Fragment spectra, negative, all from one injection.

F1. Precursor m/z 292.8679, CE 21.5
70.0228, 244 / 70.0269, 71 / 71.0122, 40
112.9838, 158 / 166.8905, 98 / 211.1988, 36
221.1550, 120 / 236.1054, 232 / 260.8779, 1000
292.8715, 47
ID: Reads as inorganic or metal-containing ion. Estimated probability 0.80. Eluted at 35.0 min.

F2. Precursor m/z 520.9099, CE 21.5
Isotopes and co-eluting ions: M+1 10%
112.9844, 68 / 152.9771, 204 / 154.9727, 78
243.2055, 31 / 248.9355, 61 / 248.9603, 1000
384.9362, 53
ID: Reads as inorganic or metal-containing ion. Estimated probability 0.80. Eluted at 35.0 min.

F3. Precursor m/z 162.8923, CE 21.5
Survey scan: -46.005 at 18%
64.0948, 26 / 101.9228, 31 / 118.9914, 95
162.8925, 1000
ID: Reads as inorganic or metal-containing ion. A better scan would help confirm this. Estimated probability 0.78. Eluted at 35.0 min.

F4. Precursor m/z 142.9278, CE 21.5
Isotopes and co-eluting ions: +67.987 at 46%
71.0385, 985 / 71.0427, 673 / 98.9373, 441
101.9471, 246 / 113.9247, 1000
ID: Reads as inorganic or metal-containing ion. A better scan would help confirm this. Estimated probability 0.78. Eluted at 35.0 min.

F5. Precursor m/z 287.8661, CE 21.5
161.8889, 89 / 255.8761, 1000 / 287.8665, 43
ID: Reads as inorganic or metal-containing ion. Estimated probability 0.65. Eluted at 35.0 min.

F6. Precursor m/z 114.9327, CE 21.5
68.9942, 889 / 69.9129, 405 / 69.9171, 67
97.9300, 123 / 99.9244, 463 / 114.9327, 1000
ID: Reads as inorganic or metal-containing ion. Estimated probability 0.80. The spectrum may be mixed. Eluted at 35.0 min.

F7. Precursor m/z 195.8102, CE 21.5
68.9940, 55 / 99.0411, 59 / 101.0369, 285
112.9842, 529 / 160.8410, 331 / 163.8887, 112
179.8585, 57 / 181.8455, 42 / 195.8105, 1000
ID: Reads as inorganic or metal-containing ion. Estimated probability 0.80. Eluted at 35.0 min.

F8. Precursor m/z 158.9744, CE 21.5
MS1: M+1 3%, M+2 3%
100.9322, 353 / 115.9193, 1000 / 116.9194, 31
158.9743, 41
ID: Reads as inorganic or metal-containing ion. Estimated probability 0.80. Eluted at 35.0 min.

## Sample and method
Source: Solanum lycopersicum
Acquired on: Thermo Q Exactive Plus Orbitrap
Study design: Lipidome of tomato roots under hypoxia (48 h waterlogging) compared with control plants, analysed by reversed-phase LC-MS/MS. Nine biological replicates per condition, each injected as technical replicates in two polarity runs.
Method: C30 reversed phase, negative mode
Strain: Moneymaker
Extract: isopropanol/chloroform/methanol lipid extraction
Treatment: control (no waterlogging)
Material: roots
Project: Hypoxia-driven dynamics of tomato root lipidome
